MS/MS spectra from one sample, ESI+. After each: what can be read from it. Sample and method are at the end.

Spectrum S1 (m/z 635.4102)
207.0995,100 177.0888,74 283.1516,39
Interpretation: Tentative formulas, best first: C34H60NaO9+ (score 0.22, explains 100%). tR 647 s.

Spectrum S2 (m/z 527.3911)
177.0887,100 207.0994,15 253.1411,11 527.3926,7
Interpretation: Tentative formulas, best first: C28H56NaO7+ (score 0.15, explains 64%). tR 650 s.

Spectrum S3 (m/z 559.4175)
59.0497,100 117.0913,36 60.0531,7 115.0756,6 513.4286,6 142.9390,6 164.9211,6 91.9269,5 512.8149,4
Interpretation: Fragments with one fitting formula: 117.0913 C6H13O2+, 115.0756 C6H11O2+, 59.0497 C3H7O+. Tentative formulas, best first: C35H59O3S+ (score 0.17, explains 42%). tR 652 s.

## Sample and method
Organism: Methylobacter tundripaludum
Instrument: Q-Exactive
Preparation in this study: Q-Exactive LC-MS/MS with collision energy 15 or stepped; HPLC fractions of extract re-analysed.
Sample: genotype: knockout
Title: Methylobacter Natural Product Discovery
